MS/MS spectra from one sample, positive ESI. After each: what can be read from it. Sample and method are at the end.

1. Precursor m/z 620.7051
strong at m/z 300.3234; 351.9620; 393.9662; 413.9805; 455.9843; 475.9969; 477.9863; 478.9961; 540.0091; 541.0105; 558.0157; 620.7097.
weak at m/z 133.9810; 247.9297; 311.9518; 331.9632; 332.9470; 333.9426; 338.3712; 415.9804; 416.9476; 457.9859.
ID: Likely inorganic or metal-containing ion. Eluted at 12.0 min.

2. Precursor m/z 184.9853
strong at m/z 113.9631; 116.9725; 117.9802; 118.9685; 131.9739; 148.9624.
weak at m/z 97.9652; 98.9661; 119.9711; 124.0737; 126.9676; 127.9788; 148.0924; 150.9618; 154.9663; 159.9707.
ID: Likely inorganic or metal-containing ion. This scan alone may not settle the call. Eluted at 12.4 min.

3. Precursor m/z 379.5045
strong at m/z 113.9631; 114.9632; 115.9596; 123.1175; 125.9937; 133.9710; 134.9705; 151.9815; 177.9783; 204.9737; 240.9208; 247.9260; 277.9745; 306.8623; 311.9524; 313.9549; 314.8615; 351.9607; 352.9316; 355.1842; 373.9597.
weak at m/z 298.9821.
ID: Likely inorganic or metal-containing ion. Eluted at 12.6 min.

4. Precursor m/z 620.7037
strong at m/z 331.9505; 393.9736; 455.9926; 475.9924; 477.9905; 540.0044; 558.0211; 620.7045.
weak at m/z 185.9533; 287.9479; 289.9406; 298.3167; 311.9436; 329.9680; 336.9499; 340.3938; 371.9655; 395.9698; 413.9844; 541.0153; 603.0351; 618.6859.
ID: Likely inorganic or metal-containing ion. Eluted at 11.1 min.

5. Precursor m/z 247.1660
strong at m/z 124.0876 [C6H10N3+]; 125.0902; 148.0876 [C8H10N3+ (C4H9N3 lost)].
weak at m/z 107.0625; 165.1150.
ID: Tentative composition C12H19N6+. Eluted at 12.2 min.

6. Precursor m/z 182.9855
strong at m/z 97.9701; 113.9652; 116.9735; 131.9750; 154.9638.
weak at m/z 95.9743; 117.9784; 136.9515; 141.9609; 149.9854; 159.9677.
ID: Likely inorganic or metal-containing ion. Eluted at 12.6 min.

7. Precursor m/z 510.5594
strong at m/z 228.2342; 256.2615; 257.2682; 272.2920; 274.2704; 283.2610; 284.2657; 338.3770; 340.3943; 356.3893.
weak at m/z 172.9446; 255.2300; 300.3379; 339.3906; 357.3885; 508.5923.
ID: Tentative composition C34H72NO+. This scan alone may not settle the call. Eluted at 11.8 min.

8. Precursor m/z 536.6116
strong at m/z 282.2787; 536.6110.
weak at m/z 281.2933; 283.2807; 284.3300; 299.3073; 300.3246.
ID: Tentative composition C37H78N+. Eluted at 11.2 min.

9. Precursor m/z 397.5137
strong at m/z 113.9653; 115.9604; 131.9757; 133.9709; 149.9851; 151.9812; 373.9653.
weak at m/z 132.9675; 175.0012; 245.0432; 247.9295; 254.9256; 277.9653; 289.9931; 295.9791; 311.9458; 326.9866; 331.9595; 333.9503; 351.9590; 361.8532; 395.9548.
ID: Likely inorganic or metal-containing ion. Eluted at 12.9 min.

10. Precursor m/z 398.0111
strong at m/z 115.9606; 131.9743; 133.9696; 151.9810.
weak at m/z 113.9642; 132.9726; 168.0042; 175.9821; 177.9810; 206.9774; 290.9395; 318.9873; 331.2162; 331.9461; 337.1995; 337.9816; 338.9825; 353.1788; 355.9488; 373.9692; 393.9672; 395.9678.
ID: Likely inorganic or metal-containing ion. Eluted at 12.8 min.

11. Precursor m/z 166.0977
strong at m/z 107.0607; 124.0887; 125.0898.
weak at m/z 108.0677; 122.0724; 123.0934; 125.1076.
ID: Tentative composition C8H12N3O+. Eluted at 12.2 min.

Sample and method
Acquired on: maXis
Run details: method: C18 reverse phase, ESI positive, maXis Q-TOF; run type: blank
Title: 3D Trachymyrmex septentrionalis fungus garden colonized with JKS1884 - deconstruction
